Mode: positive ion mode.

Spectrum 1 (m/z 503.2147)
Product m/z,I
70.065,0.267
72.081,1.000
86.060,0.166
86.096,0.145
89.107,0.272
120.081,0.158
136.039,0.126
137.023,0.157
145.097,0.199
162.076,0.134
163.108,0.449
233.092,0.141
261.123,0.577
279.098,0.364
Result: Low-mass fragments fit 163.108 C6H15N2O3+, 89.107 C4H13N2+, 72.081 C4H10N+. Candidate ion formulas, none certain: C24H31N4O8+ (97% of fragment height). Eluted at 3.4 min.

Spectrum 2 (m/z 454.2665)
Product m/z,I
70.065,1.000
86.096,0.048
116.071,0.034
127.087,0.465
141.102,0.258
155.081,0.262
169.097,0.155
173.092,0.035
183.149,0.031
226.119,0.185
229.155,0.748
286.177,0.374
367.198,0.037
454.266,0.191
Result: Fragments: 286.177 C13H24N3O4+, 229.155 C11H21N2O3+, 155.081 C7H11N2O2+, 141.102 C7H13N2O+, 127.087 C6H11N2O+, 70.065 C4H8N+. C21H36N5O6+; most likely C21H35N5O6 as [M+H]+. No structure assigned. (p = 0.76). Eluted at 3.4 min.

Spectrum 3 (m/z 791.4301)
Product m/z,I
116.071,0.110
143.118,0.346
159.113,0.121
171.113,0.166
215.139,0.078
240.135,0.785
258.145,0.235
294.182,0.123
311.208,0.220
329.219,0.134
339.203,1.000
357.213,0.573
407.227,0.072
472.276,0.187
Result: Low-mass fragments fit 171.113 C8H15N2O2+, 159.113 C7H15N2O2+, 143.118 C7H15N2O+. Eluted at 3.3 min.

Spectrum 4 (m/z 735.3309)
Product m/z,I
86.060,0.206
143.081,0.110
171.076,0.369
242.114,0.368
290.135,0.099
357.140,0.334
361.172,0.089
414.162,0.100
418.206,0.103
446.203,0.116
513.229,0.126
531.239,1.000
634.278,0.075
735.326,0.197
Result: Fragments: 242.114 C10H16N3O4+, 171.076 C7H11N2O3+. C32H47N8O12+; most likely C32H46N8O12 as [M+H]+. No structure assigned. (p = 0.81). Eluted at 3.4 min.
Structure candidates for C32H46N8O12 [M+H]+, most likely first: CC(NC(=O)CNC(=O)C1CC(O)CN1C(=O)C(Cc1ccccc1)NC(=O)CN)C(=O)NC(CC(=O)O)C(=O)NCC(=O)NC(C(=O)O)C(C)C (in silico) 0.14; not listed 0.86

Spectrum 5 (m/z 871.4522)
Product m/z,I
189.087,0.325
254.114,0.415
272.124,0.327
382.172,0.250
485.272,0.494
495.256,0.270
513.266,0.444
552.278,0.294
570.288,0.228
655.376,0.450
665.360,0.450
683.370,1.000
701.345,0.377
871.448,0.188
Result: Unknown. Eluted at 3.4 min.

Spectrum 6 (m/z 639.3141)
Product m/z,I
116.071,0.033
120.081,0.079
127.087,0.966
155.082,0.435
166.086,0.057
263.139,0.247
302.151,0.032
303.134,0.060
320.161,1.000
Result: Best ion formula, uncertain: C32H43N6O8+. Another ion of the same compound would help confirm this. (p = 0.64). Eluted at 3.3 min.

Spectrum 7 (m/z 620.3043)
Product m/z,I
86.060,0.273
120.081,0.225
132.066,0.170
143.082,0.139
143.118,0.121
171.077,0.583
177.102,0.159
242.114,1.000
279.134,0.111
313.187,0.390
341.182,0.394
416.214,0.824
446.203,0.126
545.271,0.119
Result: Mass differences fit C2H5NO2 to 545.271. Best ion formula, uncertain: C28H42N7O9+. Another ion of the same compound would help confirm this. (p = 0.77). Eluted at 3.4 min.

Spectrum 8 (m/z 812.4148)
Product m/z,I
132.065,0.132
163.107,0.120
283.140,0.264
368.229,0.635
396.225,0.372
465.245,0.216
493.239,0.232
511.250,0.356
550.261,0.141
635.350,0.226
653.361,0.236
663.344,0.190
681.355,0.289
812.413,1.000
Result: Low-mass fragments fit 163.107 C6H15N2O3+, 132.065 C5H10NO3+. Eluted at 3.4 min.

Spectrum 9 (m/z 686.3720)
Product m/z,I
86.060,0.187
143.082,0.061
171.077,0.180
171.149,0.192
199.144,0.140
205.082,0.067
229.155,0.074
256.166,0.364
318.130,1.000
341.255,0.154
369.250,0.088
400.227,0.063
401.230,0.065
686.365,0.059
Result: Assigned ions: 318.130 C12H20N3O7+, 256.166 C12H22N3O3+, 171.149 C9H19N2O+. C30H52N7O11+; most likely C30H51N7O11 as [M+H]+. No structure assigned. (p = 0.77). Eluted at 3.3 min.

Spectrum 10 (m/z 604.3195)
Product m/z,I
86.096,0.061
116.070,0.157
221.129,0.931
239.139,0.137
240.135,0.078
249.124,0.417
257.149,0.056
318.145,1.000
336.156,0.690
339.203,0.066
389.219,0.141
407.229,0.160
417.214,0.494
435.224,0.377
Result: Low-mass fragments fit 116.070 C5H10NO2+, 86.096 C5H12N+. Eluted at 3.3 min.

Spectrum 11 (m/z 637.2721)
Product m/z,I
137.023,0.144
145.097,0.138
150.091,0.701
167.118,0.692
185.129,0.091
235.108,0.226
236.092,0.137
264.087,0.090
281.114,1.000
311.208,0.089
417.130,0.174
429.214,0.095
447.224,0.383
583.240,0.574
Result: Mass differences fit 3 H2O to 583.240. Low-mass fragments fit 167.118 C9H15N2O+, 150.091 C9H12NO+, 145.097 C6H13N2O2+. Candidate ion formulas, none certain: C29H41N4O12+ (100% of fragment height). Eluted at 3.4 min.

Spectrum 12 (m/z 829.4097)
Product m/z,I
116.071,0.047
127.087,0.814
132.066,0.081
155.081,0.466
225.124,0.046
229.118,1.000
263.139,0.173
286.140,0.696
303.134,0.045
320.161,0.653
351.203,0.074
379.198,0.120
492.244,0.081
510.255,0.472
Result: Low-mass fragments fit 155.081 C7H11N2O2+, 132.066 C5H10NO3+, 127.087 C6H11N2O+. Eluted at 3.3 min.

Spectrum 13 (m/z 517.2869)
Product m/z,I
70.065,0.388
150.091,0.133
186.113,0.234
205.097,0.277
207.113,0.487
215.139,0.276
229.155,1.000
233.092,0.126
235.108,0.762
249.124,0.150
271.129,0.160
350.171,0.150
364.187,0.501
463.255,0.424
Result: Mass differences fit 3 H2O to 463.255. Low-mass fragments fit 150.091 C9H12NO+, 70.065 C4H8N+. Often a marker: 70.065 (proline immonium); isomers are possible. Eluted at 3.4 min.

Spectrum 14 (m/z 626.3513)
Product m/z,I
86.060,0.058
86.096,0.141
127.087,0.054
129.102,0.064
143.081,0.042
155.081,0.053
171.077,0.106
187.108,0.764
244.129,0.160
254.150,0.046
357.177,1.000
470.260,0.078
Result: C28H48N7O9+; most likely C28H47N7O9 as [M+H]+. No structure assigned. This scan alone may not settle the call. (p = 0.76). Eluted at 3.3 min.

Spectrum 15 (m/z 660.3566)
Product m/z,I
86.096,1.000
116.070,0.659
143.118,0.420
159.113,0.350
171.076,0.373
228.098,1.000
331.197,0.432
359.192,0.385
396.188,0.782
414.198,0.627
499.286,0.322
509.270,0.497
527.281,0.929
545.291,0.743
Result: C28H50N7O11+; most likely C28H49N7O11 as [M+H]+. No structure assigned. (p = 0.84). Eluted at 3.4 min.

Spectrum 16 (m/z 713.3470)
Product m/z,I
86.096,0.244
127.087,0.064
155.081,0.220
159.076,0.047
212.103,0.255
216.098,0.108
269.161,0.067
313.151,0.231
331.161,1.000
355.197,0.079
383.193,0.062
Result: Low-mass fragments fit 155.081 C7H11N2O2+, 127.087 C6H11N2O+, 86.096 C5H12N+. Often a marker: 86.096 (leucine or isoleucine immonium); isomers are possible. Eluted at 3.4 min.

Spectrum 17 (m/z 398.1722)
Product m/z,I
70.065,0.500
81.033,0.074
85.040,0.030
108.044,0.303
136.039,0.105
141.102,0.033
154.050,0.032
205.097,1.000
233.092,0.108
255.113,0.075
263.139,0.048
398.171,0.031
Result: Best ion formula, uncertain: C21H24N3O5+. Another ion of the same compound would help confirm this. (p = 0.74). Eluted at 3.3 min.

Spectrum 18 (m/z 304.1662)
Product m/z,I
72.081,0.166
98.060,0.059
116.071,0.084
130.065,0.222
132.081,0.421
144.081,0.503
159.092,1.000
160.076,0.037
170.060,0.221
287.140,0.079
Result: Fragments: 159.092 C10H11N2+, 144.081 C10H10N+, 132.081 C9H10N+. [M+H]+ of C16H21N3O3; probably tryptophylvaline, CC(C)C(NC(=O)C(N)Cc1c[nH]c2ccccc12)C(=O)O or a near isomer. Likely class: Carboxylic acids and derivatives. (p = 0.75). Eluted at 3.3 min.
Structure candidates for C16H21N3O3 [M+H]+, most likely first: tryptophylvaline, CC(C)C(NC(=O)C(N)Cc1c[nH]c2ccccc12)C(=O)O 0.75; not listed 0.25

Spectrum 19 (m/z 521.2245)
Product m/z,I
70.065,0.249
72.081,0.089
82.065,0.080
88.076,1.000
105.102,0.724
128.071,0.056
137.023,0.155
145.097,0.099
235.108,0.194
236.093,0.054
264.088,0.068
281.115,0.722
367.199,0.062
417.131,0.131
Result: Low-mass fragments fit 105.102 C4H13N2O+, 88.076 C4H10NO+, 70.065 C4H8N+. Often a marker: 70.065 (proline immonium); isomers are possible. Eluted at 3.3 min.

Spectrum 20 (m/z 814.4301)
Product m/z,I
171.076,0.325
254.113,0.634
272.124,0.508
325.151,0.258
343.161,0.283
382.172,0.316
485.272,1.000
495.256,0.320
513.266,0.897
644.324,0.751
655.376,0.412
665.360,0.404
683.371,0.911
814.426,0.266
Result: Low-mass fragments fit 171.076 C7H11N2O3+. Eluted at 3.4 min.

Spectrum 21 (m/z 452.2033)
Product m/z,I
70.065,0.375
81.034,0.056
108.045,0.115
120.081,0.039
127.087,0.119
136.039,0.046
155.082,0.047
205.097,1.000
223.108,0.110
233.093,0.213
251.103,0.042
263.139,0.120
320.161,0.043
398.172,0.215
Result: Mass differences fit 3 H2O to 398.172. Best ion formula, uncertain: C21H30N3O8+. (p = 0.58). Eluted at 3.3 min.

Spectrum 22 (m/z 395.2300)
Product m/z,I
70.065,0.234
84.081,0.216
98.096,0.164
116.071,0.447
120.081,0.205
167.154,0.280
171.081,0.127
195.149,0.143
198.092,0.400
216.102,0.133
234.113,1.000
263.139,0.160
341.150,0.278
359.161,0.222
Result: Low-mass fragments fit 167.154 C10H19N2+, 116.071 C5H10NO2+, 70.065 C4H8N+. Often a marker: 70.065 (proline immonium); isomers are possible. Eluted at 3.3 min.

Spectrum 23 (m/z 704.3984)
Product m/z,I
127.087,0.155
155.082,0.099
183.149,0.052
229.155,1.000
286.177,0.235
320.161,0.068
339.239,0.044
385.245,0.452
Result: Low-mass fragments fit 155.082 C7H11N2O2+, 127.087 C6H11N2O+. Eluted at 3.3 min.

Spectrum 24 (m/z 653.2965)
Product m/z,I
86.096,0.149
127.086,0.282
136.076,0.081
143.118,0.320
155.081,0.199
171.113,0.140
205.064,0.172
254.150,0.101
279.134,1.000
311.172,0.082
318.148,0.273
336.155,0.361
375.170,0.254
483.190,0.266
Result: Best ion formula, uncertain: C29H45N6O9S+. (p = 0.59). Eluted at 3.4 min.

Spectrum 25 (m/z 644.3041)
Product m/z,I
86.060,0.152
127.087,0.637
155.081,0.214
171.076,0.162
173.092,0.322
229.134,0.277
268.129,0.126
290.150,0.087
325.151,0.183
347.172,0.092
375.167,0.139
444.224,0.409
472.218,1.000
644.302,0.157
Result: Fragment formulas: 472.218 C23H30N5O6+, 229.134 C14H17N2O+, 173.092 C7H13N2O3+, 171.076 C7H11N2O3+, 155.081 C7H11N2O2+, 127.087 C6H11N2O+. C30H42N7O9+; most likely C30H41N7O9 as [M+H]+. No structure assigned. (p = 0.71). Eluted at 3.4 min.

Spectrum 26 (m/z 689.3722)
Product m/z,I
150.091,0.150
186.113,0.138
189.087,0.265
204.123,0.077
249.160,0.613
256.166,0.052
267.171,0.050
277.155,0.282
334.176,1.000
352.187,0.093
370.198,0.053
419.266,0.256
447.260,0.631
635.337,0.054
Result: Low-mass fragments fit 150.091 C9H12NO+. Eluted at 3.3 min.

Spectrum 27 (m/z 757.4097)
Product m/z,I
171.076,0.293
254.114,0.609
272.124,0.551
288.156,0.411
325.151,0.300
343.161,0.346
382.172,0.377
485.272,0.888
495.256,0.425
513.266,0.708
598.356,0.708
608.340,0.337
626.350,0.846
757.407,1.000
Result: Low-mass fragments fit 171.076 C7H11N2O3+. Eluted at 3.3 min.

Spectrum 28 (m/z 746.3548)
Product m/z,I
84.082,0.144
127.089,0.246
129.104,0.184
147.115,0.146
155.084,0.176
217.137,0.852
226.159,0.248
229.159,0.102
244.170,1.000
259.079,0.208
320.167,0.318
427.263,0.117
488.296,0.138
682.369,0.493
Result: C35H52N7O9S+; most likely C35H51N7O9S as [M+H]+. No structure assigned. This scan alone may not settle the call. (p = 0.78). Eluted at 3.3 min.
Structure candidates for C35H51N7O9S [M+H]+, most likely first: CS(=O)CCC(NC(=O)C1CCC(=O)N1)C(=O)N1CCCC1C(=O)NC(Cc1ccccc1)C(=O)N1CCCC1C(=O)NC(CCCCN)C(=O)O (in silico) 0.13; not listed 0.87

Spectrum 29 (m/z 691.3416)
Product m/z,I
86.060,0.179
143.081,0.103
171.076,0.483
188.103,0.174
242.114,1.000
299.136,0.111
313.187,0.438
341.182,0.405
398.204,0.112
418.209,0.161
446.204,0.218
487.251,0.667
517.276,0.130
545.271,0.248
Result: Best ion formula, uncertain: C31H47N8O10+. Another ion of the same compound would help confirm this. (p = 0.90). Eluted at 3.3 min.

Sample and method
Organism or sample type: Burkholderia
Instrument: Orbitrap ID-X
Method: Orbitrap ID-X LC-MS/MS
Medium: 2S4G
Extract: butanol
Title: Non-targeted LC-MS/MS of culture extract of heterologous lasso peptide production strains
Accession: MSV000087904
